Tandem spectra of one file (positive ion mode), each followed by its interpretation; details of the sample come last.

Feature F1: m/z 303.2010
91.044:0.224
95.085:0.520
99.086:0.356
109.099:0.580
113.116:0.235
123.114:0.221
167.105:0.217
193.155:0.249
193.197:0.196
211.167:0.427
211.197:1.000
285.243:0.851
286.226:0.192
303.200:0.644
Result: Fragments with one fitting formula: 95.085 C7H11+. Retention time: 386 s.

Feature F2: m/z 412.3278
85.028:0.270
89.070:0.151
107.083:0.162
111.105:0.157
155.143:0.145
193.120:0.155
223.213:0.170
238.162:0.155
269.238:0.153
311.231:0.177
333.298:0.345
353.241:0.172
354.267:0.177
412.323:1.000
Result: Fragments with one fitting formula: 89.070 C3H9N2O+, 85.028 C4H5O2+. Retention time: 384 s.

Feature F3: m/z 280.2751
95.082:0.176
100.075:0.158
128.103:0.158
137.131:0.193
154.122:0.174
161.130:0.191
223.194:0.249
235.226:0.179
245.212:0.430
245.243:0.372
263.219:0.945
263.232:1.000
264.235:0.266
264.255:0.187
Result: Unknown. Retention time: 410 s.

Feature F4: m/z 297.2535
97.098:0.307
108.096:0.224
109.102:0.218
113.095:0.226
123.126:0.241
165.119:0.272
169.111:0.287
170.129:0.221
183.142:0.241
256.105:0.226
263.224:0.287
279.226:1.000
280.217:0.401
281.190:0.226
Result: Fragments with one fitting formula: 109.102 C8H13+. Retention time: 384 s.

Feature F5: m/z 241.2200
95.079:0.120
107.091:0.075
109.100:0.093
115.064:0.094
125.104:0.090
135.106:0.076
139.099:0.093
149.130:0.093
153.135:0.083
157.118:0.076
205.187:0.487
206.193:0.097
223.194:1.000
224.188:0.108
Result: No annotation. Retention time: 414 s.

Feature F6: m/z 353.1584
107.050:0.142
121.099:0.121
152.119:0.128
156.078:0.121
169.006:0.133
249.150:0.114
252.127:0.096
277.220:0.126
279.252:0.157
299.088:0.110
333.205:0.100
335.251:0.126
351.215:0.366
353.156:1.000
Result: No confident match or formula. Retention time: 279 s.

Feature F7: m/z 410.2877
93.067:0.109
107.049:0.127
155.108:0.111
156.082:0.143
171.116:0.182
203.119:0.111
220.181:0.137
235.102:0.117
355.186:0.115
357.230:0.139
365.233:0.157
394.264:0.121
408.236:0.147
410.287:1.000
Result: Fragments with one fitting formula: 156.082 C11H10N+. Retention time: 275 s.

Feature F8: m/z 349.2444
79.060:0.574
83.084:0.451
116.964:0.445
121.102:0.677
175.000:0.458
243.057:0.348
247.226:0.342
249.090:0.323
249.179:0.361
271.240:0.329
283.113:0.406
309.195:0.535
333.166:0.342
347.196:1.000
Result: Fragments with one fitting formula: 121.102 C9H13+, 83.084 C6H11+. Retention time: 392 s.

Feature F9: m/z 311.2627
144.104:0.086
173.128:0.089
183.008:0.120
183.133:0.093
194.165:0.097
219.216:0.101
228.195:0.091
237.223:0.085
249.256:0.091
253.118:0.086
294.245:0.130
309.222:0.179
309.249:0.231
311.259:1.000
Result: No confident match or formula. Retention time: 405 s.

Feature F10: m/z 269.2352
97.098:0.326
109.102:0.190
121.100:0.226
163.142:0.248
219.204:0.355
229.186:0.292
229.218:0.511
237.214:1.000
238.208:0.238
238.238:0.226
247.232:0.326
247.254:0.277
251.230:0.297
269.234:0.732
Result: No annotation. Retention time: 413 s.

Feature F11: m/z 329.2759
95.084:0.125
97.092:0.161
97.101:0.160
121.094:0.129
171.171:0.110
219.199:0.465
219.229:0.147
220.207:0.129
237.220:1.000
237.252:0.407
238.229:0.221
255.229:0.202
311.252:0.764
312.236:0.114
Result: Fragments with one fitting formula: 97.101 C7H13+. Retention time: 404 s.

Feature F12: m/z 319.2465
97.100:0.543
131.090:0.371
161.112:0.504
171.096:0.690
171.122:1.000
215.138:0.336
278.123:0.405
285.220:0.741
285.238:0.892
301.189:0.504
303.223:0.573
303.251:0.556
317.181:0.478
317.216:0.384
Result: Fragments with one fitting formula: 97.100 C7H13+. Retention time: 382 s.

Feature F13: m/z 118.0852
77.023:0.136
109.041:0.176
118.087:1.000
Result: Tentative composition C5H12NO2+. A better scan would help confirm this. Retention time: 209 s.

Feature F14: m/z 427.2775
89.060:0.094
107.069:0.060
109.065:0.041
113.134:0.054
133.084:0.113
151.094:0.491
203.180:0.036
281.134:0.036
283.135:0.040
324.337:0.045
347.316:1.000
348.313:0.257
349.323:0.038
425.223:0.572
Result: Fragments with one fitting formula: 107.069 C4H11O3+, 89.060 C4H9O2+. Retention time: 412 s.

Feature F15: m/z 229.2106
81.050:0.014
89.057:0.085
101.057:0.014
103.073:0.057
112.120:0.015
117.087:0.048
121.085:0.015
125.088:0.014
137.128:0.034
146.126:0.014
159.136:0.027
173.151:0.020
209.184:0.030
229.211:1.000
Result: No confident match or formula. Retention time: 420 s.

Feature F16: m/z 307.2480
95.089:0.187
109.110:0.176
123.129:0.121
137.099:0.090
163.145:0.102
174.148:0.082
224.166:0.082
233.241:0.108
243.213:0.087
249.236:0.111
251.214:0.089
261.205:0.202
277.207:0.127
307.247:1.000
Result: Mass differences fit C2H6O to 261.205. Retention time: 427 s.

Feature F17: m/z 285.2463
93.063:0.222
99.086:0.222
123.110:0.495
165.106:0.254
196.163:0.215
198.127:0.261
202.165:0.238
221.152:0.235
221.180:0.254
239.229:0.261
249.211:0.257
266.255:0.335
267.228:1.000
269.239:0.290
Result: No confident match or formula. Retention time: 386 s.

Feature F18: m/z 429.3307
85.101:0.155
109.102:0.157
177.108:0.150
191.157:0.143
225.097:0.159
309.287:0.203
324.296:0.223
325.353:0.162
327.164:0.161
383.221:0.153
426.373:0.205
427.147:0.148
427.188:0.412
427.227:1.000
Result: Fragments with one fitting formula: 85.101 C6H13+. Retention time: 404 s.

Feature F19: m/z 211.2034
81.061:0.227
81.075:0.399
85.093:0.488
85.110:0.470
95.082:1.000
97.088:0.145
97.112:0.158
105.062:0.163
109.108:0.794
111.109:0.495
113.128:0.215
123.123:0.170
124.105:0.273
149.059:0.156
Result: Tentative composition C14H27O+. A better scan would help confirm this. Much of the strong signal is not assigned to this ion. Retention time: 420 s.

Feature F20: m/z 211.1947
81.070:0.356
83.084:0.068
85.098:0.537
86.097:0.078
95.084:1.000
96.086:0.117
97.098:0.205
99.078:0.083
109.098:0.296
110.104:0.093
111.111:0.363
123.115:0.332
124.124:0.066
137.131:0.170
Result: Fragments with one fitting formula: 86.097 C5H12N+. Retention time: 421 s.

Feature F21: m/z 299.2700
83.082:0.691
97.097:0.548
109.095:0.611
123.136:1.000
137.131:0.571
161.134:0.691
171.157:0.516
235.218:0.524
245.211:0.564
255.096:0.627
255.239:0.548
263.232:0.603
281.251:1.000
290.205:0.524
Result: Not annotated. Retention time: 397 s.

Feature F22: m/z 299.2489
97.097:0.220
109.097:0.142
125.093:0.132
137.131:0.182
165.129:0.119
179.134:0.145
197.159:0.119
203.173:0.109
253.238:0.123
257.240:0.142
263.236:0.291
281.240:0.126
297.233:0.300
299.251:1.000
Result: Mass differences fit H2O to 281.240, C2H2O to 257.240. Retention time: 406 s.

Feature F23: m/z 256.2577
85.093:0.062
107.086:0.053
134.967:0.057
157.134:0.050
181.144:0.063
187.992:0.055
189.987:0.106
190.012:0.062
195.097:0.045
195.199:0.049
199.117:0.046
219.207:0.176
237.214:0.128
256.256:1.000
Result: No annotation. Retention time: 428 s.

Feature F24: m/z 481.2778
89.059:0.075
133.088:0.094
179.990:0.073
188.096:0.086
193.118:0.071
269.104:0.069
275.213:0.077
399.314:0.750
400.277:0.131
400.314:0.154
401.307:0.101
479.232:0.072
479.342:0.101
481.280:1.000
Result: Fragments with one fitting formula: 89.059 C4H9O2+. Retention time: 392 s.

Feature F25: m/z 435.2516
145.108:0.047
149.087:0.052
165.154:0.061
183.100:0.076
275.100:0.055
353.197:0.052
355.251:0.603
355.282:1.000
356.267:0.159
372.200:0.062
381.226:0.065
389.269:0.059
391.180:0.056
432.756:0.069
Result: A weak lead: PA 18:0, C21H41O8P, [M+H-H2O]+. Retention time: 386 s.
Peak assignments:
- 183.100 C10H15O3+
- 355.282 C21H39O4+

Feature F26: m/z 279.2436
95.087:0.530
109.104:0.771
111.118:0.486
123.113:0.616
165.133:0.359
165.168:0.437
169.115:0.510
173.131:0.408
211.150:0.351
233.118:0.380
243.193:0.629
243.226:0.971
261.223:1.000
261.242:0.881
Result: Fragments with one fitting formula: 111.118 C8H15+, 95.087 C7H11+. Retention time: 425 s.

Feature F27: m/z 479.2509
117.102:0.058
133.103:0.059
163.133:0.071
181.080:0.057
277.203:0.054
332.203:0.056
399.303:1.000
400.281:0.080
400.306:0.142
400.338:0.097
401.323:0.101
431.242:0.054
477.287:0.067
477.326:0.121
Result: Fragments with one fitting formula: 163.133 C8H19O3+, 117.102 C5H13N2O+. Retention time: 391 s.

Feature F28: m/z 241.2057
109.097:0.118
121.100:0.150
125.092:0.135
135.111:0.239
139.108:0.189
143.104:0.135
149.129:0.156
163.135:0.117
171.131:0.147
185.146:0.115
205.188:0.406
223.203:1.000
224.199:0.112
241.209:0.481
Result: Unknown. Retention time: 413 s.

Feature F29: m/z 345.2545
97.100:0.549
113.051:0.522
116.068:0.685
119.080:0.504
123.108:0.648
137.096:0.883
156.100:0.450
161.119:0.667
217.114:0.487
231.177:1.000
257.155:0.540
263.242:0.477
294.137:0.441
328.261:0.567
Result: Fragments with one fitting formula: 119.080 C4H11N2O2+, 97.100 C7H13+. Retention time: 398 s.

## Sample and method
Species: Homo sapiens
Instrument: maXis
Preparation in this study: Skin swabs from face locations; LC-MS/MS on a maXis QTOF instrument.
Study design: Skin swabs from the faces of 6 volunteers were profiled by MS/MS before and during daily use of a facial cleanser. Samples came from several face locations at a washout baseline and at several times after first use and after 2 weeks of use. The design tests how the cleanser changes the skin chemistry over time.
Time: end of washout, week 4
Treatment: no cleanser (washout, water only)
Material: facial skin swab
Study: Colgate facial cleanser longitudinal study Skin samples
